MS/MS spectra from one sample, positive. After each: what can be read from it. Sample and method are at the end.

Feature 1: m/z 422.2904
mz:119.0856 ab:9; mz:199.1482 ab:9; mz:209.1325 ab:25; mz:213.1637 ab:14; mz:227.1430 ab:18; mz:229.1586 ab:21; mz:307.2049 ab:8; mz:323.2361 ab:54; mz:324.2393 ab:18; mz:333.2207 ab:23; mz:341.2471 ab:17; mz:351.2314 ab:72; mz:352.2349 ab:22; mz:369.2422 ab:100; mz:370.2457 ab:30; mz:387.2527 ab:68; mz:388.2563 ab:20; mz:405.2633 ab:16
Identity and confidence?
[M+NH4]+ of C24H36O5; a weak lead is 3a-7,12-diketo-cholanic-acid, CC(CCC(=O)O)C1CCC2C3C(=O)CC4CC(O)CCC4(C)C3CC(=O)C12C or something close to it. Likely class: Steroids and steroid derivatives. Confidence 0.66. tR 232 s.
Annotated peaks: 405.2633 C24H37O5+ loss of NH3; 387.2527 C24H35O4+ loss of H2O + NH3; 369.2422 C24H33O3+ loss of 2 H2O + NH3; 351.2314 C24H31O2+ loss of H9NO3; 341.2471 C23H33O2+ loss of CH7NO3; 333.2207 C24H29O+ loss of H11NO4; 323.2361 C23H31O+ loss of CH9NO4; 307.2049 C22H27O+ loss of C2H13NO4; 229.1586 C16H21O+ loss of C8H19NO4; 227.1430 C16H19O+ loss of C8H21NO4; 213.1637 C16H21+; 209.1325 C16H17+; 199.1482 C15H19+; 119.0856 C9H11+
Possible structures for C24H36O5 [M+NH4]+ (probability): 3a-7,12-diketo-cholanic-acid, CC(CCC(=O)O)C1CCC2C3C(=O)CC4CC(O)CCC4(C)C3CC(=O)C12C, p=34%; 3alpha-Hydroxy-1,7-dioxo-5beta-cholan-24-oic Acid, CC(CCC(=O)O)C1CCC2C3C(=O)CC4CC(O)CC(=O)C4(C)C3CCC12C, p=5%; CC(CCC(=O)O)C1CCC2C3CC(=O)C4CC(=O)CCC4(C)C3CC(O)C12C, p=3%; other, p=58%

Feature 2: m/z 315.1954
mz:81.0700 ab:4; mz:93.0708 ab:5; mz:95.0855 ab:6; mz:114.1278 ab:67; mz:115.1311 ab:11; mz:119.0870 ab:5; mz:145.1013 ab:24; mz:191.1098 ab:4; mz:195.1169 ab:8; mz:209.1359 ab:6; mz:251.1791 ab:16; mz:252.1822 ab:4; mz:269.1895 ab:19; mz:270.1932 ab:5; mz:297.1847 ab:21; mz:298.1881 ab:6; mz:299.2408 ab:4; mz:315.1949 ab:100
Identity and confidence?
Ion formula C20H27O3+; adduct and structure open. Confidence 1.00. tR 233 s.
Annotated peaks: 315.1949 precursor; 297.1847 C20H25O2+ loss of H2O; 269.1895 C19H25O+ loss of CH2O2; 251.1791 C19H23+ loss of CH2O2 + H2O; 195.1169 C15H15+ loss of C5H12O3; 145.1013 C11H13+ loss of C9H14O3; 95.0855 C7H11+; 93.0708 C7H9+; 81.0700 C6H9+

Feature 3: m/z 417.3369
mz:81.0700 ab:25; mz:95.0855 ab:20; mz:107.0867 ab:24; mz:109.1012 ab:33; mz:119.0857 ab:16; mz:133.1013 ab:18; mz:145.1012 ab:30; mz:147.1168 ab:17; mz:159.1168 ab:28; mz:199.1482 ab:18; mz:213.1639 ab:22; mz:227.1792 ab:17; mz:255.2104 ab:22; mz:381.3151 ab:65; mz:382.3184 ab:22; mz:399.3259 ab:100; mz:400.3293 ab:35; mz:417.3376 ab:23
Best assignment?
Ion C27H45O3+, likely [M+H-2H2O]+ of C27H48O5; structure open. Likely class: Steroids and steroid derivatives. Confidence 0.89. tR 234 s.
Annotated peaks: 417.3376 precursor; 399.3259 C27H43O2+ loss of H2O; 381.3151 C27H41O+ loss of 2 H2O; 255.2104 C19H27+ loss of C8H18O3; 227.1792 C17H23+ loss of C10H22O3; 213.1639 C16H21+; 199.1482 C15H19+; 159.1168 C12H15+; 147.1168 C11H15+; 145.1012 C11H13+; 133.1013 C10H13+; 119.0857 C9H11+; 109.1012 C8H13+; 107.0867 C8H11+; 95.0855 C7H11+; 81.0700 C6H9+
Possible structures for C27H48O5 [M+H-2H2O]+ (probability): CC(CO)CC(O)CC(C)C1CCC2C3C(O)CC4CC(O)CCC4(C)C3CC(O)C12C, p=6%; Latimerol, CC(CCCC(CO)CO)C1CCC2C3C(O)CC4CC(O)CCC4(C)C3CC(O)C12C, p=5%; 5beta-Bufol, CC(CCCC(C)(O)CO)C1CCC2C3C(O)CC4CC(O)CCC4(C)C3CC(O)C12C, p=4%; other, p=85%

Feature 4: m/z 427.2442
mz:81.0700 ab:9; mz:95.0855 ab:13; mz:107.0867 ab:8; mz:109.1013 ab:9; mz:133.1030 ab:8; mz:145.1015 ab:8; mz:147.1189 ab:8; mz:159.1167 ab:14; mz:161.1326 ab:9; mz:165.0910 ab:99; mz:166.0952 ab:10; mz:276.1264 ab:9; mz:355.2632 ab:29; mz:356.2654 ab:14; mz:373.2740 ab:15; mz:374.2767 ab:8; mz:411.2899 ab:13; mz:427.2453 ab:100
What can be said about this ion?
Best ion formula, uncertain: C24H36NaO5+. A better scan would help confirm this. Confidence 0.72. tR 235 s.
Annotated peaks: 427.2453 precursor; 165.0910 C10H13O2+; 161.1326 C12H17+; 159.1167 C12H15+; 145.1015 C11H13+; 109.1013 C8H13+; 107.0867 C8H11+; 95.0855 C7H11+; 81.0700 C6H9+

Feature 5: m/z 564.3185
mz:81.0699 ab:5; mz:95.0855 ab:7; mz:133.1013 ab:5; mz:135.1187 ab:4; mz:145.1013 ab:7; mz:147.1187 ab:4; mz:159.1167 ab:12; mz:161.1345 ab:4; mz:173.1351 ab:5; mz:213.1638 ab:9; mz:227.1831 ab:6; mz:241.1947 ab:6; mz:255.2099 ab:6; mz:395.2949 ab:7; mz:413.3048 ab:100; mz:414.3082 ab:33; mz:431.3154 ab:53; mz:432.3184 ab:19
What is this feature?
Ion C27H50NO9S+, likely [M+NH4]+ of C27H46O9S; structure open. tR 235 s.

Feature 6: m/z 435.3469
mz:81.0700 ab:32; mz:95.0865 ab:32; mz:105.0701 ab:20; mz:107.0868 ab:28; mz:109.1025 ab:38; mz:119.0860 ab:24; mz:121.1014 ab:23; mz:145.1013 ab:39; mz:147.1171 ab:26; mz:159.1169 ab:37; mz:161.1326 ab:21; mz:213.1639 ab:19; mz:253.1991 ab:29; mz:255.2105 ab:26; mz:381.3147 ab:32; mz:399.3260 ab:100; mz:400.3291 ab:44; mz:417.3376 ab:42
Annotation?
Likely Latimerol, CC(CCCC(CO)CO)C1CCC2C3C(O)CC4CC(O)CCC4(C)C3CC(O)C12C or a close isomer (C27H48O5, [M+H-H2O]+). Likely class: Steroids and steroid derivatives. Confidence 0.83. tR 235 s.
Annotated peaks: 417.3376 C27H45O3+ loss of H2O; 399.3260 C27H43O2+ loss of 2 H2O; 381.3147 C27H41O+ loss of 3 H2O; 213.1639 C16H21+; 161.1326 C12H17+; 159.1169 C12H15+; 147.1171 C11H15+; 145.1013 C11H13+; 121.1014 C9H13+; 119.0860 C9H11+; 105.0701 C8H9+; 95.0865 C7H11+; 81.0700 C6H9+

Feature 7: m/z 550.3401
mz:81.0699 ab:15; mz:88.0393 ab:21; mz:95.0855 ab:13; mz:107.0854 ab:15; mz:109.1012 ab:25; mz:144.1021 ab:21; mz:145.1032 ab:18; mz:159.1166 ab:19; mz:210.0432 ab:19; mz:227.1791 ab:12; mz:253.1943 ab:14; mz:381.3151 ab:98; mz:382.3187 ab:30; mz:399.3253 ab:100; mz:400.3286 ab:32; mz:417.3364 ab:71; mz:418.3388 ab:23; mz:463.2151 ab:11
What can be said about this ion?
Ion formula C27H52NO8S+; adduct and structure open. tR 236 s.

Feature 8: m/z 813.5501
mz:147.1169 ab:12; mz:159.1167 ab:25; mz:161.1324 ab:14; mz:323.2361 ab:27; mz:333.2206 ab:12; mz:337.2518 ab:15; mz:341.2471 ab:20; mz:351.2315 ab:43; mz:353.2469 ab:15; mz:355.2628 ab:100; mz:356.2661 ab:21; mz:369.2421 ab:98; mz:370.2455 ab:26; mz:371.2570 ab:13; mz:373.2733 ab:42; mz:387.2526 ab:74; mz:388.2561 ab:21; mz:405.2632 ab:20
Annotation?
Best ion formula, uncertain: C48H77O10+. Likely class: Steroids and steroid derivatives. Confidence 0.79. tR 236 s.
Annotated peaks: 405.2632 C24H37O5+; 387.2526 C24H35O4+; 373.2733 C24H37O3+; 371.2570 C24H35O3+; 369.2421 C24H33O3+; 355.2628 C24H35O2+; 353.2469 C24H33O2+; 351.2315 C24H31O2+; 341.2471 C23H33O2+; 337.2518 C24H33O+; 333.2206 C24H29O+; 323.2361 C23H31O+; 161.1324 C12H17+; 159.1167 C12H15+; 147.1169 C11H15+

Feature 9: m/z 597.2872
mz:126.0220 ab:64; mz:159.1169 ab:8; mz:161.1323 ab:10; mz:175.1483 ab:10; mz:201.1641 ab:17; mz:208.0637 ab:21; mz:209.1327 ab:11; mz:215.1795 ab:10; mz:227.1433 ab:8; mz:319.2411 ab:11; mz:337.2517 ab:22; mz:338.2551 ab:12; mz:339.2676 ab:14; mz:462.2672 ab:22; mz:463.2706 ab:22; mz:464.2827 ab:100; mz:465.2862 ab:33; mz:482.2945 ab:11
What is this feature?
[M+NH4]+ of C26H45NO9S2; a weak lead is Taurochenodeoxycholic acid 3-sulfate, CC(CCC(=O)NCCS(=O)(=O)O)C1CCC2C3C(O)CC4CC(OS(=O)(=O)O)CCC4(C)C3CCC12C or something close to it. Confidence 0.58. tR 238 s.
Annotated peaks: 482.2945 C23H48NO5S2+ loss of C3HNO4; 464.2827 C22H42NO9+ loss of C4H7NS2; 463.2706 C23H43O7S+ loss of C3H6N2O2S; 462.2672 C22H40NO9+ loss of C4H9NS2; 339.2676 C24H35O+; 338.2551 C16H36NO6+; 227.1433 C16H19O+; 215.1795 C16H23+; 208.0637 C7H14NO4S+; 201.1641 C15H21+; 175.1483 C13H19+; 161.1323 C12H17+; 159.1169 C12H15+; 126.0220 C2H8NO3S+
Possible structures for C26H45NO9S2 [M+NH4]+ (probability): Taurochenodeoxycholic acid 3-sulfate, CC(CCC(=O)NCCS(=O)(=O)O)C1CCC2C3C(O)CC4CC(OS(=O)(=O)O)CCC4(C)C3CCC12C, p=18%; Taurochenodeoxycholic acid 7-sulfate, CC(CCC(=O)NCCS(=O)(=O)O)C1CCC2C3C(OS(=O)(=O)O)CC4CC(O)CCC4(C)C3CCC12C, p=4%; other, p=78%

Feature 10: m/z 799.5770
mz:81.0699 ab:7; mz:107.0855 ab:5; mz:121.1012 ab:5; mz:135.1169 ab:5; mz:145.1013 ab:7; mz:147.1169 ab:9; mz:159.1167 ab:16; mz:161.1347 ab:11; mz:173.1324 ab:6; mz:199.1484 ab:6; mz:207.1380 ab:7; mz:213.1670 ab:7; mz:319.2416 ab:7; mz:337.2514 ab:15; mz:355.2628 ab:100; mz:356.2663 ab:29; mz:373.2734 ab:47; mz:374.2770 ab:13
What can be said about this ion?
Fragments with one fitting formula: 173.1324 C13H17+, 159.1167 C12H15+, 147.1169 C11H15+, 145.1013 C11H13+, 135.1169 C10H15+, 121.1012 C9H13+, 107.0855 C8H11+, 81.0699 C6H9+. tR 240 s.

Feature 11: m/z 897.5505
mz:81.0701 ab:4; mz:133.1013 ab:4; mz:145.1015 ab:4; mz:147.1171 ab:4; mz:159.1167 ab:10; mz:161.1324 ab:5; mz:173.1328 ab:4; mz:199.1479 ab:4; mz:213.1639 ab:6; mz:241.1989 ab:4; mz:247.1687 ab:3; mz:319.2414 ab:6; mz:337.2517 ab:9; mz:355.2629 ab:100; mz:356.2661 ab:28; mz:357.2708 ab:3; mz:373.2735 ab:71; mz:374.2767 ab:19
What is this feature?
Fragments with one fitting formula: 161.1324 C12H17+, 159.1167 C12H15+. tR 241 s.

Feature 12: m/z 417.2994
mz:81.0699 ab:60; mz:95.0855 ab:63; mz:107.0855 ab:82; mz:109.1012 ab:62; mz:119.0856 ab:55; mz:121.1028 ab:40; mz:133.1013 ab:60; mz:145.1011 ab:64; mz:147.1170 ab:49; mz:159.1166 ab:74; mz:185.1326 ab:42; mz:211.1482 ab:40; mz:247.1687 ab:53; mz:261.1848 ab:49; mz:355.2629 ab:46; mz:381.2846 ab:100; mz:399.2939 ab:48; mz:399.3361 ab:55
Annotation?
Ion formula C26H41O4+; adduct and structure open. Likely class: Steroids and steroid derivatives. Confidence 1.00. tR 242 s.
Annotated peaks: 355.2629 C24H35O2+ loss of C2H6O2; 261.1848 C17H25O2+ loss of C9H16O2; 247.1687 C16H23O2+ loss of C10H18O2; 211.1482 C16H19+; 185.1326 C14H17+; 159.1166 C12H15+; 147.1170 C11H15+; 145.1011 C11H13+; 133.1013 C10H13+; 119.0856 C9H11+; 109.1012 C8H13+; 107.0855 C8H11+; 95.0855 C7H11+; 81.0699 C6H9+
Possible structures for C26H42O5 [M+H-H2O]+ (probability): CC=C1C(O)C2C(CC(O)C3(C)C(C(C)CCC(=O)O)CCC23)C2(C)CCC(O)CC12, p=14%; other, p=86%

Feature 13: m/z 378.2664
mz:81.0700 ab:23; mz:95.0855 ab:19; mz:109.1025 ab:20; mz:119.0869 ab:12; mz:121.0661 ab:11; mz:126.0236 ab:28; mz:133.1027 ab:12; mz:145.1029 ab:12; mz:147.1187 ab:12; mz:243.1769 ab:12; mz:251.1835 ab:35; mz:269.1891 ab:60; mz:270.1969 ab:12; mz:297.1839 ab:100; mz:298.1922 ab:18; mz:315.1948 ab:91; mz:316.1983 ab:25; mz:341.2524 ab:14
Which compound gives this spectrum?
Best ion formula, uncertain: C22H36NO4+. A better scan would help confirm this. Confidence 0.68. tR 243 s.
Annotated peaks: 315.1948 C20H27O3+ loss of C2H9NO; 298.1922 C20H26O2+•; 297.1839 C20H25O2+ loss of C2H11NO2; 270.1969 C19H26O+•; 269.1891 C19H25O+ loss of C3H11NO3; 95.0855 C7H11+; 81.0700 C6H9+

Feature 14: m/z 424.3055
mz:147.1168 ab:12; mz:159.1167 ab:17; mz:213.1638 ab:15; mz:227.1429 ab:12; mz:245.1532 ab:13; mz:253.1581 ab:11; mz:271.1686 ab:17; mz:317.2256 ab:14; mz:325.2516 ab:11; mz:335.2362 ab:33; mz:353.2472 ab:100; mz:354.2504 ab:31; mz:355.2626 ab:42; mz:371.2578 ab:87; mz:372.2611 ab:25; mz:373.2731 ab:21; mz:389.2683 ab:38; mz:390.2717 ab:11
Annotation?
[M+NH4]+ of C24H38O5; best candidate, uncertain: 3-alpha-7-beta-12-keto, CC(CCC(=O)O)C1CCC2C3C(O)CC4CC(O)CCC4(C)C3CC(=O)C12C. Confidence 0.56. tR 243 s.
Annotated peaks: 389.2683 C24H37O4+ loss of H2O + NH3; 371.2578 C24H35O3+ loss of 2 H2O + NH3; 353.2472 C24H33O2+ loss of H9NO3; 335.2362 C24H31O+ loss of H11NO4; 325.2516 C23H33O+ loss of CH9NO4; 227.1429 C16H19O+ loss of C8H23NO4; 213.1638 C16H21+; 159.1167 C12H15+; 147.1168 C11H15+
Possible structures for C24H38O5 [M+NH4]+ (probability): 3-alpha-7-beta-12-keto, CC(CCC(=O)O)C1CCC2C3C(O)CC4CC(O)CCC4(C)C3CC(=O)C12C, p=56%; CC(CCC(=O)O)C1CCC2C3C(=O)CC4CC(O)CCC4(C)C3C(O)CC12C, p=7%; CC(CCC(=O)O)C1CCC2C3CCC4CC(O)CC(=O)C4(C)C3CC(O)C12C, p=4%; other, p=33%

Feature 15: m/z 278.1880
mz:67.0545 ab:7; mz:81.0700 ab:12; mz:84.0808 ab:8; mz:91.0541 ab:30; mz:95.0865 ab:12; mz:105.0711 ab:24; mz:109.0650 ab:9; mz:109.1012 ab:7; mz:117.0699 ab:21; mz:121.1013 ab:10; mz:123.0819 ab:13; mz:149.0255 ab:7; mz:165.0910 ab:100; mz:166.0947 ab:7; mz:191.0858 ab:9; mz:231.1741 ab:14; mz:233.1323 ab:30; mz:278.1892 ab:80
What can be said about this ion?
Ion formula C20H24N+; adduct and structure open. Likely class: Dibenzocycloheptenes. Confidence 0.95. tR 243 s.
Annotated peaks: 278.1892 precursor; 233.1323 C18H17+ loss of C2H7N; 191.0858 C15H11+ loss of C5H13N; 121.1013 C9H13+ loss of C11H11N; 117.0699 C9H9+ loss of C11H15N; 109.1012 C8H13+ loss of C12H11N; 105.0711 C8H9+ loss of C12H15N; 95.0865 C7H11+ loss of C13H13N; 91.0541 C7H7+ loss of C13H17N; 84.0808 C5H10N+ loss of C15H14; 81.0700 C6H9+ loss of C14H15N; 67.0545 C5H7+

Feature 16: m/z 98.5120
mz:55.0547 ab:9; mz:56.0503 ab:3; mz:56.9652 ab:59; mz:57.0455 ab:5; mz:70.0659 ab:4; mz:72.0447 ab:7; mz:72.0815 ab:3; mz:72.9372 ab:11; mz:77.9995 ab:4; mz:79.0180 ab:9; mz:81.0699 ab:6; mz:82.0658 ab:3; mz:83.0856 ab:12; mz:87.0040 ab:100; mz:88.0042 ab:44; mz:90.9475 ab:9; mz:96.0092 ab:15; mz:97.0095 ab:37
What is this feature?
No annotation. tR 244 s.

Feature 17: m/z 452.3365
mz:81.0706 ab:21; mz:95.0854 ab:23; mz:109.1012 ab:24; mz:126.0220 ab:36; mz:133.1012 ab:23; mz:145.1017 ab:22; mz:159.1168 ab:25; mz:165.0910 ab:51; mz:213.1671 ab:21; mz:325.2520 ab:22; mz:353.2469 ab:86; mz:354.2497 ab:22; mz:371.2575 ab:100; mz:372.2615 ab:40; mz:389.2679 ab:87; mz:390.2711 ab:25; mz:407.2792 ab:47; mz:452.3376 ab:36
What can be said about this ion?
Best ion formula, uncertain: C26H46NO5+. Confidence 0.72. tR 244 s.
Annotated peaks: 452.3376 precursor; 407.2792 C24H39O5+ loss of C2H7N; 389.2679 C24H37O4+ loss of C2H9NO; 371.2575 C24H35O3+ loss of C2H11NO2; 353.2469 C24H33O2+ loss of C2H13NO3; 325.2520 C23H33O+ loss of C3H13NO4; 165.0910 C10H13O2+; 159.1168 C12H15+; 145.1017 C11H13+; 133.1012 C10H13+; 109.1012 C8H13+; 95.0854 C7H11+; 81.0706 C6H9+

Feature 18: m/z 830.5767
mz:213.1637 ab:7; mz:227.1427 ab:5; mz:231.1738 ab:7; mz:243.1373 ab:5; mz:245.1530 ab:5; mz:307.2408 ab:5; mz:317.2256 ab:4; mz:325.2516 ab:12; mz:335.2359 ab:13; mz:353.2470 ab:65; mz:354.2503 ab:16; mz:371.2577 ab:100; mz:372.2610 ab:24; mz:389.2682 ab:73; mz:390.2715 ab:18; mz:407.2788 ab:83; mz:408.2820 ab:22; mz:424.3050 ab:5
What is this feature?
Likely 3-Dehydrocholic acid, CC(CCC(=O)O)C1CCC2C3C(O)CC4CC(=O)CCC4(C)C3CC(O)C12C or a close isomer (C24H38O5, [2M+NH4]+). Likely class: Steroids and steroid derivatives. Another ion of the same compound would help confirm this. Confidence 0.77. tR 245 s.
Annotated peaks: 424.3050 C24H42NO5+; 407.2788 C24H39O5+; 389.2682 C24H37O4+; 371.2577 C24H35O3+; 353.2470 C24H33O2+; 335.2359 C24H31O+; 325.2516 C23H33O+; 317.2256 C24H29+; 307.2408 C23H31+; 245.1530 C16H21O2+; 243.1373 C16H19O2+; 231.1738 C16H23O+; 227.1427 C16H19O+; 213.1637 C16H21+

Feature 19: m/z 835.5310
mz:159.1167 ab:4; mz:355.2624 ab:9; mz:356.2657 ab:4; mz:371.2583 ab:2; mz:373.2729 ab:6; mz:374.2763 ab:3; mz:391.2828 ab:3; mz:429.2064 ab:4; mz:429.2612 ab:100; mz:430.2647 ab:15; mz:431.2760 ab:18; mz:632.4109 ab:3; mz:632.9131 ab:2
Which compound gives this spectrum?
Best ion formula, uncertain: C48H76NaO10+. Likely class: Steroids and steroid derivatives. Confidence 0.85. tR 246 s.

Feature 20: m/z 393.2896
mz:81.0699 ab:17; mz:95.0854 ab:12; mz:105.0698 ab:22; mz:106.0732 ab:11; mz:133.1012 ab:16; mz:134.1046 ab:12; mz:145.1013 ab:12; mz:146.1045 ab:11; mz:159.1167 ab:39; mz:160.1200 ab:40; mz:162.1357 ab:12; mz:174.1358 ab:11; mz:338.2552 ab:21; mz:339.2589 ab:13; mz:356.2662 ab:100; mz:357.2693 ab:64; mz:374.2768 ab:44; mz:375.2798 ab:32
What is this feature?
Neutral losses: H2O to 375.2798, 2 H2O to 357.2693, 3 H2O to 339.2589. Fragments with one fitting formula: 159.1167 C12H15+, 145.1013 C11H13+, 133.1012 C10H13+, 105.0698 C8H9+, 95.0854 C7H11+, 81.0699 C6H9+. tR 247 s.

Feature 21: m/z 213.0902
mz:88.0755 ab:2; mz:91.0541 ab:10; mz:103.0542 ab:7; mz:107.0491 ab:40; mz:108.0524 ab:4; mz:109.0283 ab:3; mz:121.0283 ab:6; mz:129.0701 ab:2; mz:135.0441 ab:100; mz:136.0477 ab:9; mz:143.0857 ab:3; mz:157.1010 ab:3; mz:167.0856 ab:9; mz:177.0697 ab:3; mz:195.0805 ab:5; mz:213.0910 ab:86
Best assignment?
[M+H]+ of C14H12O2; best candidate, uncertain: Pinosylvin, Oc1cc(O)cc(C=Cc2ccccc2)c1. Likely class: Stilbenes. Confidence 0.62. tR 249 s.
Annotated peaks: 213.0910 precursor; 195.0805 C14H11O+ loss of H2O; 167.0856 C13H11+ loss of CH2O2; 135.0441 C8H7O2+ loss of C6H6; 121.0283 C7H5O2+ loss of C7H8; 107.0491 C7H7O+ loss of C7H6O; 103.0542 C8H7+ loss of C6H6O2; 91.0541 C7H7+ loss of C7H6O2
Possible structures for C14H12O2 [M+H]+ (probability): Pinosylvin, Oc1cc(O)cc(C=Cc2ccccc2)c1, p=62%; 2-phenyl-2,3-dihydro-1-benzofuran-4-ol, Oc1cccc2c1CC(c1ccccc1)O2, p=4%; other, p=34%

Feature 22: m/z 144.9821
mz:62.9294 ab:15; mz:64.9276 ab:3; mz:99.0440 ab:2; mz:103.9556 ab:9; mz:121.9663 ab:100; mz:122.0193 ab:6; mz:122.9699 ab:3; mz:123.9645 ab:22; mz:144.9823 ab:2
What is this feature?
Likely inorganic or metal-containing ion. Confidence 0.80. tR 252 s.

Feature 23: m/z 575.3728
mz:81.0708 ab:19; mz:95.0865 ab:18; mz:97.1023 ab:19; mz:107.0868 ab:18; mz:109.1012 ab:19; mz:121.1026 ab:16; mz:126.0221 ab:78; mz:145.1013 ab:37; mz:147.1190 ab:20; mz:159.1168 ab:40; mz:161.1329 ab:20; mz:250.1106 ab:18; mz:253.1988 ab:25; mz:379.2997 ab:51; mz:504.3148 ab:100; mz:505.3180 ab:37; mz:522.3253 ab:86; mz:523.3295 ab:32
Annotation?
[M+NH4]+ of C29H51NO7S; a weak lead is CC(CCCC(C)C1CCC2C3C(O)CC4CC(O)CCC4(C)C3CC(O)C12C)C(=O)NCCS(=O)(=O)O or something close to it. Likely class: Steroids and steroid derivatives. Confidence 0.52. tR 252 s.
Annotated peaks: 522.3253 C29H48NO5S+ loss of 2 H2O + NH3; 504.3148 C29H46NO4S+ loss of H9NO3; 253.1988 C16H29S+; 250.1106 C10H20NO4S+; 161.1329 C12H17+; 159.1168 C12H15+; 145.1013 C11H13+; 126.0221 C2H8NO3S+; 109.1012 C8H13+; 97.1023 C7H13+; 95.0865 C7H11+; 81.0708 C6H9+
Possible structures for C29H51NO7S [M+NH4]+ (probability): CC(CCCC(C)C1CCC2C3C(O)CC4CC(O)CCC4(C)C3CC(O)C12C)C(=O)NCCS(=O)(=O)O, p=27%; CC(CCCC(C)C1CCC2C3C(O)CC4CC(O)CC(O)C4(C)C3CCC12C)C(=O)NCCS(=O)(=O)O, p=3%; other, p=70%

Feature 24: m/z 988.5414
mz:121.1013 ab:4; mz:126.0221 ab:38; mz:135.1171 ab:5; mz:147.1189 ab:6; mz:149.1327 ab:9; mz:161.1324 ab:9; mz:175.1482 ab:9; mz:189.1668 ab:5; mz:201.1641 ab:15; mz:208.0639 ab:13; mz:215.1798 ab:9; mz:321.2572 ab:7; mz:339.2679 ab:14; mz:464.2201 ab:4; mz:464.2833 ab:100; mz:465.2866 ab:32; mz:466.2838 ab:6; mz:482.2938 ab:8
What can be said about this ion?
Fragments with one fitting formula: 161.1324 C12H17+, 149.1327 C11H17+. tR 253 s.

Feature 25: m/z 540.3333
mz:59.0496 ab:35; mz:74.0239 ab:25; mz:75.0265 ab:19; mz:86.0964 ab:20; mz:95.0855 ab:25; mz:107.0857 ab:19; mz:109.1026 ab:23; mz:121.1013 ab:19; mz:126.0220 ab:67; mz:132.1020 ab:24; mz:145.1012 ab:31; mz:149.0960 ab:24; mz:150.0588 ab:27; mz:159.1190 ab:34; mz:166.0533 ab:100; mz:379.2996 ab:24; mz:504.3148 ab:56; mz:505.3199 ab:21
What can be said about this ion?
Best ion formula, uncertain: C29H50NO6S+. Confidence 0.54. tR 253 s.
Annotated peaks: 504.3148 C29H46NO4S+ loss of 2 H2O; 379.2996 C27H39O+ loss of C2H11NO5S; 166.0533 C5H12NO3S+; 150.0588 C5H12NO2S+; 149.0960 C10H13O+; 145.1012 C11H13+; 132.1020 C6H14NO2+; 126.0220 C2H8NO3S+; 121.1013 C9H13+; 107.0857 C8H11+; 95.0855 C7H11+; 86.0964 C5H12N+; 75.0265 C3H7S+; 74.0239 C2H4NO2+; 59.0496 C3H7O+

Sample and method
Organism: Mus musculus
MS platform: Q-Exactive
Preparation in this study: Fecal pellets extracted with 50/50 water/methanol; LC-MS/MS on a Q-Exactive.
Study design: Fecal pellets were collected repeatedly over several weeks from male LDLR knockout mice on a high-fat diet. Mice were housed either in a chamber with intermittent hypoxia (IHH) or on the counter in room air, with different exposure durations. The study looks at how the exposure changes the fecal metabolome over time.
Time: collection 5
Setting: On counter
Cage: 3
Medium: high-fat diet
Treatment: room air control
Dose: 8 weeks
Extract: 50/50 water/methanol
Latitude and longitude as deposited: 32.84 N, 117.26 W
Genotype: LDLR knockout
Material: feces
Project: Mouse Fecal Metabolites
Keywords: Mouse, Fecal, Feces
Repository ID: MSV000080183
